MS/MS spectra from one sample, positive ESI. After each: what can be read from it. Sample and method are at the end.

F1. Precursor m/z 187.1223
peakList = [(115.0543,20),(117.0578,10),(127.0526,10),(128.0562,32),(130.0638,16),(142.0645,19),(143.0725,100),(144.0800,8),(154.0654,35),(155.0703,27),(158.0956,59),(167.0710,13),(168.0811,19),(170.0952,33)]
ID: Tentatively Tetrahydroharman, CC1NCCc2c1[nH]c1ccccc21 (C12H14N2, [M+H]+). Elutes at 512 s.
Structure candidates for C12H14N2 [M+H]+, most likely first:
Tetrahydroharman, CC1NCCc2c1[nH]c1ccccc21 (60%)
1-methyl-2,3,4,5-tetrahydro-1H-pyrido[4,3-b]indole, CC1NCCc2[nH]c3ccccc3c21 (6%)
other (34%)
Peak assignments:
158.0956: C11H12N+
144.0800: C10H10N+
143.0725: C10H9N+•
142.0645: C10H8N+
115.0543: C9H7+

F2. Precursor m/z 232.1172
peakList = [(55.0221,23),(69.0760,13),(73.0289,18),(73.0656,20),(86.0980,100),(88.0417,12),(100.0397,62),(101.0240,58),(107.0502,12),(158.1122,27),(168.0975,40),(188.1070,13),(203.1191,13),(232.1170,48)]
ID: C10H18NO5+; most likely C10H17NO5 as [M+H]+. No structure assigned. Some main peaks are unassigned, so the spectrum may be mixed. Elutes at 511 s.

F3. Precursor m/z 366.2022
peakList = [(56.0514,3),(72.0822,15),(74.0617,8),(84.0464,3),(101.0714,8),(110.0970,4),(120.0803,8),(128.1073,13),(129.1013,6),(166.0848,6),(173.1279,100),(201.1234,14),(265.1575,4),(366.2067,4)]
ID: Tentatively Thr-Val-Phe, CC(C)C(NC(=O)C(N)C(C)O)C(=O)NC(Cc1ccccc1)C(=O)O or a related isomer (C18H27N3O5, [M+H]+). Likely class: Polypeptides. Elutes at 513 s.
Structure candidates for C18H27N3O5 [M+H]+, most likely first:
Thr-Val-Phe, CC(C)C(NC(=O)C(N)C(C)O)C(=O)NC(Cc1ccccc1)C(=O)O (53%)
other (47%)
Peak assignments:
366.2067: precursor
201.1234: C9H17N2O3+
173.1279: C8H17N2O2+
129.1013: C6H13N2O+
128.1073: C7H14NO+
120.0803: C8H10N+
110.0970: C7H12N+
101.0714: C4H9N2O+

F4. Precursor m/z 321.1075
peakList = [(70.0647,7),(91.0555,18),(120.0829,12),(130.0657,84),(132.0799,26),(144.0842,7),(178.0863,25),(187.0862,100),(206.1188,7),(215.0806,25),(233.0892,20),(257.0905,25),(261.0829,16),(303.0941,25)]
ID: C15H17N2O6+; most likely C15H16N2O6 as [M+H]+. No structure assigned. Elutes at 514 s.
Peak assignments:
257.0905: C11H15NO6+•
215.0806: C12H11N2O2+
206.1188: C12H16NO2+
187.0862: C11H11N2O+
178.0863: C10H12NO2+
132.0799: C9H10N+
130.0657: C9H8N+
70.0647: C4H8N+

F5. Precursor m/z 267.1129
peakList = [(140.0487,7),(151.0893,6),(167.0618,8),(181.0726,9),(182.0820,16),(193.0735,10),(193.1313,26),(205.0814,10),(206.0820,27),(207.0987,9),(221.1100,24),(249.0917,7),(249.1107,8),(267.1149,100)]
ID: C16H15N2O2+; most likely C16H14N2O2 as [M+H]+. No structure assigned. Elutes at 511 s.

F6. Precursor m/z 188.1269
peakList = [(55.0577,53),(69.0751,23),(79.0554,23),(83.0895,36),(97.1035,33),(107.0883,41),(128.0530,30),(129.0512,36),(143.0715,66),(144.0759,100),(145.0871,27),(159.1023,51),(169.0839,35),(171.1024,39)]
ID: Best ion formula, uncertain: C12H15N2+. What was isolated is the M+1 isotope of that ion. Elutes at 511 s.

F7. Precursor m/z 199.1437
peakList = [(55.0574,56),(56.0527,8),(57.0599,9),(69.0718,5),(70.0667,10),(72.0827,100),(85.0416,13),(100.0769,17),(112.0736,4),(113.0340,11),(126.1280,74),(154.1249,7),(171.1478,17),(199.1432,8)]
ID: Best ion formula, uncertain: C10H19N2O2+. Possibly formed in the source. Some main peaks are unassigned, so the spectrum may be mixed. Elutes at 511 s.

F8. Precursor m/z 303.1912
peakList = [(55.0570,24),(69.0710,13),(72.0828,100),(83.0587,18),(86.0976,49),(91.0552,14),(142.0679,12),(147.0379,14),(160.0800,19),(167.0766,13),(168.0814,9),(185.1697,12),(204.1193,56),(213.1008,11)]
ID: Low-mass fragments fit 91.0552 C7H7+, 86.0976 C5H12N+, 69.0710 C5H9+. Elutes at 513 s.

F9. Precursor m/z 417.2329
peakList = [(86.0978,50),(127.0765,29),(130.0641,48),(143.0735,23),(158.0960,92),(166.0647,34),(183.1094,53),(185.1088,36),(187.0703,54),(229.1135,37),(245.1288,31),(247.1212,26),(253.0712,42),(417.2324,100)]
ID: Best ion formula, uncertain: C18H33N4O7+. This ion alone may not settle the call. Elutes at 510 s.
Peak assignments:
417.2324: precursor
229.1135: C5H17N4O6+
187.0703: C7H11N2O4+
185.1088: C12H13N2+
183.1094: C4H15N4O4+
166.0647: C12H8N+
158.0960: C11H12N+
143.0735: C10H9N+•
127.0765: C7H11O2+

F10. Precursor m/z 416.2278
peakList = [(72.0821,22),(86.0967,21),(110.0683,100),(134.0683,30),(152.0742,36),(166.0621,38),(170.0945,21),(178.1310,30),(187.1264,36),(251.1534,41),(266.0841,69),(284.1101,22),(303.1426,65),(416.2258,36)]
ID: Best ion formula, uncertain: C21H30N5O4+. Elutes at 513 s.

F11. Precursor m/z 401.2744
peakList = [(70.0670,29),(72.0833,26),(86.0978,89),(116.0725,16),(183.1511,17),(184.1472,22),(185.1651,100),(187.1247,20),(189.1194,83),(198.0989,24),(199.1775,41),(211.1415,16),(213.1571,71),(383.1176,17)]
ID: C19H37N4O5+; most likely C19H36N4O5 as [M+H]+. No structure assigned. Elutes at 513 s.

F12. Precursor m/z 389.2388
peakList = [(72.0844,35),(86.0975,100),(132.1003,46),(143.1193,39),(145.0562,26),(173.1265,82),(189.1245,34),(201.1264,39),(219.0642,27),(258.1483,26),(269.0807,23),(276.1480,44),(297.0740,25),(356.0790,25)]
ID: Best ion formula, uncertain: C17H33N4O6+. Elutes at 512 s.

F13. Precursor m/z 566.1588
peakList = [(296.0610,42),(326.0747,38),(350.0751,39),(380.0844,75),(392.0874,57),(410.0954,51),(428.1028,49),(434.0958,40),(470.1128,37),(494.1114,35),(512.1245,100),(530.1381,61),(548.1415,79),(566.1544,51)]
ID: Best ion formula, uncertain: C26H29O14+. What was isolated is the M+1 isotope of that ion. Elutes at 513 s.

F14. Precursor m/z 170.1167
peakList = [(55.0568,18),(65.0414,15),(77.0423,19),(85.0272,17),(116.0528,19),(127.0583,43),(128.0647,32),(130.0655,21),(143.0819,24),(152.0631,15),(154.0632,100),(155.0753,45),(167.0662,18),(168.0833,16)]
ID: Best ion formula, uncertain: C9H16NO2+. Some main peaks are unassigned, so the spectrum may be mixed. Elutes at 511 s.

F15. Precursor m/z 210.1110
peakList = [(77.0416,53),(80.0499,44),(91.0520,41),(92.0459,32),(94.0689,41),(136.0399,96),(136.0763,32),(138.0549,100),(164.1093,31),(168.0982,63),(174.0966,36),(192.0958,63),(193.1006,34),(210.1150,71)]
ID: Low-mass fragments fit 136.0763 C8H10NO+, 80.0499 C5H6N+. Elutes at 511 s.

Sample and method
Source given for the study: vinegar
Instrument: Agilent 5977B,  TripleTOF5600
Sample metadata: material: commercial vinegar
Project: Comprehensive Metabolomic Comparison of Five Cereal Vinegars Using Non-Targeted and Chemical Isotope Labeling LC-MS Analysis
